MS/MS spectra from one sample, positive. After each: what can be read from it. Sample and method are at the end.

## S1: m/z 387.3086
[(51.0281, 0.12) (55.0547, 0.23)[C4H7+] (57.0331, 1.00)[C3H5O+] (57.0709, 0.37)[C4H9+] (58.0620, 0.12) (67.0536, 0.19)[C5H7+] (69.0695, 0.15)[C5H9+] (71.0842, 0.17)[C5H11+] (72.0419, 0.13) (77.0371, 0.49)[C6H5+] (79.0513, 0.32) (81.0650, 0.13) (88.0237, 0.38) (91.0581, 0.13) (92.0586, 0.13) (95.0642, 0.10) (95.0875, 0.09) (105.0681, 0.10)[C8H9+] (106.0769, 0.16) (117.0592, 0.11) (118.0614, 0.11) (144.0833, 0.18) (171.0960, 0.21) (182.0923, 0.19) (183.1092, 0.10) (184.1103, 0.10) (198.1259, 0.17) (199.1329, 0.12)[C11H19O3+] (246.1029, 0.10) (276.1439, 0.11) (285.1381, 0.13) (297.1425, 0.14) (315.1919, 0.09) (326.1776, 0.09) (342.1994, 0.14) (355.1824, 0.10)]
Annotation: Likely formula C22H42O5 ([M+H]+, ion C22H43O5+). A better scan would help confirm this. tR 161 s.

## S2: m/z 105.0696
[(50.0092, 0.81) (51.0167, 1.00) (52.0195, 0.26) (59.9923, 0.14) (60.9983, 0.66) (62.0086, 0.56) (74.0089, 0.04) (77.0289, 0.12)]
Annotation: The ion is C8H9+. Some main peaks are unassigned, so the spectrum may be mixed. tR 162 s.

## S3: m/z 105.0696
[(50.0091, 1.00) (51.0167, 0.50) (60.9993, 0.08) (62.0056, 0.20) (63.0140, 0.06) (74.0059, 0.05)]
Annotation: The ion is C8H9+. Some main peaks are unassigned, so the spectrum may be mixed. tR 163 s.

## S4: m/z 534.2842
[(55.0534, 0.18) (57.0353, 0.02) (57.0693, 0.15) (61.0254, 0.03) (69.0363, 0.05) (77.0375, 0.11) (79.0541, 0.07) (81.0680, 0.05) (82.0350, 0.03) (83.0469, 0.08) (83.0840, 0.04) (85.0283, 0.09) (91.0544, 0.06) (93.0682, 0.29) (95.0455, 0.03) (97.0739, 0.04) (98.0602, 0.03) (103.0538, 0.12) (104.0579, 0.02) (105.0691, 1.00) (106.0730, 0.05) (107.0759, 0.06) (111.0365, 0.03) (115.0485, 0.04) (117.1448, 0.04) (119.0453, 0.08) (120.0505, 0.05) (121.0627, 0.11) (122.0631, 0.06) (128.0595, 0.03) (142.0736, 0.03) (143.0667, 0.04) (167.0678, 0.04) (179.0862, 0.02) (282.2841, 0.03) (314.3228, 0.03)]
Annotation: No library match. Formula: undetermined. Low-mass fragments fit 91.0544 C7H7+, 85.0283 C4H5O2+, 79.0541 C6H7+, 57.0693 C4H9+, 55.0534 C4H7+. tR 164 s.

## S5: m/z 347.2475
[(77.0371, 0.18)[C6H5+] (79.0558, 0.08) (90.0429, 0.12) (91.0537, 0.61)[C7H7+] (92.0554, 0.07) (105.0667, 0.06) (106.0637, 0.32)[C7H8N+] (115.0530, 0.11)[C9H7+] (117.0568, 0.31) (118.0635, 0.51)[C8H8N+] (119.0678, 0.11) (127.0527, 0.08)[C10H7+] (129.0664, 0.11) (130.0650, 0.31)[C9H8N+] (131.0718, 0.13) (132.0786, 0.27) (141.0715, 0.06) (142.0697, 0.07) (143.0726, 0.23) (144.0790, 1.00)[C10H10N+] (145.0873, 0.10) (146.0942, 0.10) (157.0903, 0.17) (158.0955, 0.62)[C11H12N+] (159.1005, 0.34) (170.0940, 0.06) (172.1107, 0.07)[C12H14N+] (174.1249, 0.14) (192.0785, 0.06)[C14H10N+] (217.0854, 0.08) (219.0916, 0.11)[C15H11N2+] (231.1073, 0.06) (259.1446, 0.06)[C20H19+ (loss of C4H12N2)] (286.1402, 0.08) (287.1501, 0.08) (301.1655, 0.09)]
Annotation: Best ion formula, uncertain: C24H31N2+. tR 167 s.
Structure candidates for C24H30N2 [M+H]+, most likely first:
CC1=CC(C)(C)Nc2ccc(C3(C)CC(C)(C)Nc4ccccc43)cc21, p=16%
not listed, p=84%

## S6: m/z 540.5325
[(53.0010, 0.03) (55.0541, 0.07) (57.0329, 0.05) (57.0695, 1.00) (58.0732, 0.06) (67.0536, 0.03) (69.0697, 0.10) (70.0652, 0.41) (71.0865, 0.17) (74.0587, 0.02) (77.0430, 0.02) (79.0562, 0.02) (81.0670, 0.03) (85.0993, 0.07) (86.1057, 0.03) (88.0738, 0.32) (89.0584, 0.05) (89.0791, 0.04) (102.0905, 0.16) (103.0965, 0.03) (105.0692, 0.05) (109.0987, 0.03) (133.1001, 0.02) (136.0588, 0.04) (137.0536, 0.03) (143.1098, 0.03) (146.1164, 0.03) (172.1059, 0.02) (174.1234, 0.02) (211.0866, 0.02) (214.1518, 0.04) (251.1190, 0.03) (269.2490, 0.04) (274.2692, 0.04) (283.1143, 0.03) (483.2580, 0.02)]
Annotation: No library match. Candidate ion formulas, none certain: C34H70NO3+, score 0.82. The first would be C34H69NO3 as [M+H]+. Under C34H70NO3+: fragments: 269.2490 C17H33O2+, 105.0692 C8H9+, 102.0905 C5H12NO+, 88.0738 C4H10NO+, 85.0993 C6H13+, 71.0865 C5H11+, 70.0652 C4H8N+, 69.0697 C5H9+, 57.0695 C4H9+, 57.0329 C3H5O+, 55.0541 C4H7+. tR 171 s.

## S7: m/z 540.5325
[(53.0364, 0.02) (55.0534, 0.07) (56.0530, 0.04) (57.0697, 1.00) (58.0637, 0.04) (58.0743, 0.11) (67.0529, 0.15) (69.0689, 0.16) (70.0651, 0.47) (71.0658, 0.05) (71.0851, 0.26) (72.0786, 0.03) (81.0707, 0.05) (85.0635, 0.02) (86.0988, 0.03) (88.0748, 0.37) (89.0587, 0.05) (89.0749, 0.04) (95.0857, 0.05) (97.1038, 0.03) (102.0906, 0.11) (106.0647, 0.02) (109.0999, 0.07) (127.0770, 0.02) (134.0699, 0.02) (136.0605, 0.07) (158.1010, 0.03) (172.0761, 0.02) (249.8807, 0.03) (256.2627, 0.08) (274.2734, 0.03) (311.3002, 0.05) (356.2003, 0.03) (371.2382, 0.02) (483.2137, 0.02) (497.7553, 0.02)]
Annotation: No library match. Candidate ion formulas, none certain: C34H70NO3+, score 0.79. The first would be C34H69NO3 as [M+H]+. Under C34H70NO3+: fragments: 256.2627 C16H34NO+, 109.0999 C8H13+, 102.0906 C5H12NO+, 95.0857 C7H11+, 88.0748 C4H10NO+, 81.0707 C6H9+, 71.0851 C5H11+, 70.0651 C4H8N+, 69.0689 C5H9+, 67.0529 C5H7+, 58.0637 C3H8N+, 57.0697 C4H9+, 55.0534 C4H7+. tR 171 s.

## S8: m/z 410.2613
[(55.0542, 1.00)[C4H7+] (57.0691, 0.31)[C4H9+] (59.9879, 0.07) (65.0374, 0.26)[C5H5+] (66.0491, 0.08) (80.0479, 0.09)[C5H6N+] (83.0851, 0.38)[C6H11+] (92.0478, 0.19)[C6H6N+] (93.0568, 0.85) (94.0577, 0.09) (107.0596, 0.42)[C6H7N2+] (108.0670, 0.24) (109.0711, 0.11) (118.0501, 0.12) (120.0801, 0.24)[C8H10N+] (135.0905, 0.16)[C8H11N2+] (149.0138, 0.07) (150.0238, 0.24) (156.0771, 0.07) (162.1261, 0.07)[C11H16N+] (166.0616, 0.07) (167.0707, 0.88) (168.0801, 0.47)[C12H10N+] (169.0864, 0.62) (183.0905, 0.48)[C12H11N2+] (184.0986, 0.80) (185.1104, 0.09)[C9H17N2S+] (186.0309, 0.07) (192.0631, 0.07) (193.0720, 0.30) (194.0799, 0.43) (195.0862, 0.16) (200.0507, 0.33) (201.0562, 0.16) (226.0483, 0.09) (227.0573, 0.07)]
Annotation: Best ion formula, uncertain: C25H36N3S+. tR 172 s.

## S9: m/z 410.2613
[(51.0199, 0.08) (55.0534, 1.00)[C4H7+] (56.0583, 0.18) (65.0362, 0.10) (81.0546, 0.14) (92.0476, 0.08)[C6H6N+] (93.0558, 0.76) (94.0643, 0.11)[C6H8N+] (105.0659, 0.07) (107.0594, 0.40)[C6H7N2+] (108.0659, 0.50) (110.0041, 0.12)[C5H4NS+] (120.0752, 0.09) (122.0951, 0.10)[C8H12N+] (129.0707, 0.12)[C10H9+] (134.0778, 0.07) (149.0138, 0.09) (150.0227, 0.15) (166.0612, 0.19) (167.0714, 0.55) (168.0771, 0.35) (169.0867, 0.31) (170.0853, 0.14) (173.0377, 0.12) (183.0916, 0.12)[C12H11N2+] (184.0994, 0.64) (185.1040, 0.18) (193.0825, 0.09) (194.0823, 0.23) (195.0859, 0.08) (200.0527, 0.30)[C12H10NS+] (201.0514, 0.07) (202.0390, 0.13) (228.0629, 0.15) (338.1881, 0.09) (406.8550, 0.08)]
Annotation: Best ion formula, uncertain: C25H36N3S+. tR 173 s.

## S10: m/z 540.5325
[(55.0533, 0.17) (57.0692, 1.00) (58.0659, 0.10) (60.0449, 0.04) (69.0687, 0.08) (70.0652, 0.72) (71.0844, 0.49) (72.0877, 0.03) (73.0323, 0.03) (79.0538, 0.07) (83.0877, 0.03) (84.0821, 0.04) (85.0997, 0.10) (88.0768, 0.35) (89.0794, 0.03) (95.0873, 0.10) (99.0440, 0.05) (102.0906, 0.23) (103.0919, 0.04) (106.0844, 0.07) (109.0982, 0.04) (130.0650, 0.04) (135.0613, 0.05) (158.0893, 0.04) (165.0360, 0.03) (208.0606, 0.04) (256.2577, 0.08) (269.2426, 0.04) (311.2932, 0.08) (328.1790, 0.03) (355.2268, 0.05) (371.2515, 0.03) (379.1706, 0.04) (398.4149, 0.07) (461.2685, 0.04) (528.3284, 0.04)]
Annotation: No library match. Candidate ion formulas, none certain: C34H70NO3+, score 0.77. The first would be C34H69NO3 as [M+H]+. Under C34H70NO3+: main product ions: 311.2932 C20H39O2+, 106.0844 C4H12NO2+, 102.0906 C5H12NO+, 99.0440 C5H7O2+, 88.0768 C4H10NO+, 85.0997 C6H13+, 79.0538 C6H7+, 71.0844 C5H11+, 70.0652 C4H8N+, 69.0687 C5H9+, 60.0449 C2H6NO+, 58.0659 C3H8N+, 57.0692 C4H9+, 55.0533 C4H7+. tR 174 s.

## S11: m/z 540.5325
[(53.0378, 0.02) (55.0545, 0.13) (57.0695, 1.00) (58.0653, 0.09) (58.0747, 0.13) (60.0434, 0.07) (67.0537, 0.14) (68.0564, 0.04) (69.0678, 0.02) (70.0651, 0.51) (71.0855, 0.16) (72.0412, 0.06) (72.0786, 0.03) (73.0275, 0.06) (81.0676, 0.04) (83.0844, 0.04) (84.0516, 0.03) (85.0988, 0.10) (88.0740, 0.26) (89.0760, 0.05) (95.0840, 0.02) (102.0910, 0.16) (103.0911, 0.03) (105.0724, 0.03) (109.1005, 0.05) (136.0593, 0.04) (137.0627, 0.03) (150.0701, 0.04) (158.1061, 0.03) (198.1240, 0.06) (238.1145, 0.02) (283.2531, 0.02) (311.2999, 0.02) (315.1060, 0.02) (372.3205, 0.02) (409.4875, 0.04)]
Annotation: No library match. Candidate ion formulas, none certain: C34H70NO3+, score 0.68. The first would be C34H69NO3 as [M+H]+. Under C34H70NO3+: fragments: 109.1005 C8H13+, 102.0910 C5H12NO+, 88.0740 C4H10NO+, 73.0275 C3H5O2+, 71.0855 C5H11+, 70.0651 C4H8N+, 67.0537 C5H7+, 60.0434 C2H6NO+, 58.0653 C3H8N+, 57.0695 C4H9+, 55.0545 C4H7+. tR 174 s.

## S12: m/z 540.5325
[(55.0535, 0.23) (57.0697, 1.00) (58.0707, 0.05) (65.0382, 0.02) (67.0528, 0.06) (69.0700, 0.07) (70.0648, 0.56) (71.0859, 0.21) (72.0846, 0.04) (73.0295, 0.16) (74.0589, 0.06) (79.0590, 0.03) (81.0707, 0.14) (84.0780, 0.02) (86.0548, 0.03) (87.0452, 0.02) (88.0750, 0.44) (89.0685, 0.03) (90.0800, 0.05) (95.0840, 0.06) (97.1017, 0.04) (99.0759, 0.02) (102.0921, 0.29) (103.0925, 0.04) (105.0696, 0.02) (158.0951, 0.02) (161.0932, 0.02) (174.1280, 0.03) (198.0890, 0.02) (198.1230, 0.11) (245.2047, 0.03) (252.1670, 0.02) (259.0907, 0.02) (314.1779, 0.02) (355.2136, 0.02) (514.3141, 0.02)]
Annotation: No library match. Candidate ion formulas, none certain: C34H70NO3+, score 0.77. The first would be C34H69NO3 as [M+H]+. Under C34H70NO3+: assigned ions: 102.0921 C5H12NO+, 95.0840 C7H11+, 88.0750 C4H10NO+, 81.0707 C6H9+, 74.0589 C3H8NO+, 73.0295 C3H5O2+, 71.0859 C5H11+, 70.0648 C4H8N+, 69.0700 C5H9+, 67.0528 C5H7+, 57.0697 C4H9+, 55.0535 C4H7+. tR 175 s.

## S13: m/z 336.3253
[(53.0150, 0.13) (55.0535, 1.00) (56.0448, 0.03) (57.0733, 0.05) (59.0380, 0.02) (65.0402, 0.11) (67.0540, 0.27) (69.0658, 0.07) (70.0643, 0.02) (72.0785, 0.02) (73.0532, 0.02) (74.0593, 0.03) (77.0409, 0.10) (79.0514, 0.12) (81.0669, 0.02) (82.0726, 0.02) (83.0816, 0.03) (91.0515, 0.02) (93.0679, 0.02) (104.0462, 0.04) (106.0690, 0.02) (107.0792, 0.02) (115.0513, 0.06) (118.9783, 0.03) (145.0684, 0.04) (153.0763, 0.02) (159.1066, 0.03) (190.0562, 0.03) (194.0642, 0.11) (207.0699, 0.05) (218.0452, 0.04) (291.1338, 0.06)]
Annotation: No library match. Candidate ion formulas, none certain: C22H42NO+, score 0.09. Low-mass fragments fit 55.0535 C4H7+. tR 175 s.

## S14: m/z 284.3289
[(56.0500, 0.09) (58.0654, 0.30)[C3H8N+] (60.0806, 1.00)[C3H10N+] (61.0835, 0.12) (69.0665, 0.06) (79.0540, 0.11) (91.0515, 0.03) (160.1071, 0.03) (170.0907, 0.13) (220.0349, 0.01) (258.1566, 0.03)]
Annotation: [M]+ of C19H42N; probably cetrimonium, CCCCCCCCCCCCCCCC[N+](C)(C)C or a near isomer. Likely class: Organonitrogen compounds. tR 176 s.
Structure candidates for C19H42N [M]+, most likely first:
cetrimonium, CCCCCCCCCCCCCCCC[N+](C)(C)C, p=84%
not listed, p=16%

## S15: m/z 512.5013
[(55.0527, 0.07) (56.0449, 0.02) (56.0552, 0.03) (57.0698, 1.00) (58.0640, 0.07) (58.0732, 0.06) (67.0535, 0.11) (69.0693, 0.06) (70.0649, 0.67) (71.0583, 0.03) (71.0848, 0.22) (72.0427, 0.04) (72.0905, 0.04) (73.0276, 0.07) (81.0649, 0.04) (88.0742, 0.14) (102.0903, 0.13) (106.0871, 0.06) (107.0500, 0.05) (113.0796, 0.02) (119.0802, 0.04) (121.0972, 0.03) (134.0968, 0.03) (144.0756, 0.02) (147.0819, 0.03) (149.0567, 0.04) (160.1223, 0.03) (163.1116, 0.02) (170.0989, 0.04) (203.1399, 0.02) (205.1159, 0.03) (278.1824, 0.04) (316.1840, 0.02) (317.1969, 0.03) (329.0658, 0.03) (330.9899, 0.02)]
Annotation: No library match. Candidate ion formulas, none certain: C32H66NO3+, score 0.81. Under C32H66NO3+: fragments: 107.0500 C7H7O+, 106.0871 C4H12NO2+, 102.0903 C5H12NO+, 88.0742 C4H10NO+, 73.0276 C3H5O2+, 72.0427 C3H6NO+, 71.0848 C5H11+, 70.0649 C4H8N+, 69.0693 C5H9+, 67.0535 C5H7+, 58.0640 C3H8N+, 57.0698 C4H9+, 55.0527 C4H7+. tR 177 s.

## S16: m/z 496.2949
[(57.0684, 1.00)[C4H9+] (58.0621, 0.29) (69.0698, 0.17)[C5H9+] (70.0645, 0.28)[C4H8N+] (144.0865, 0.17) (158.0905, 0.08) (231.1908, 0.05) (302.0659, 0.07) (340.1902, 0.04) (413.1235, 0.10)]
Annotation: Best ion formula, uncertain: C28H44NNaO3P+. Another ion of the same compound would help confirm this. tR 178 s.

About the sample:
Organism: Antarctic bacteria
Acquired on: Agilent QTOF
Run details: medium: ISP4; treatment: lipopolysaccharide (LPS)
Title: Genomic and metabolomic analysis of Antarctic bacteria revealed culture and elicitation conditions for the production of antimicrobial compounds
Keywords: Metabolome, Antarctic, Bacteria
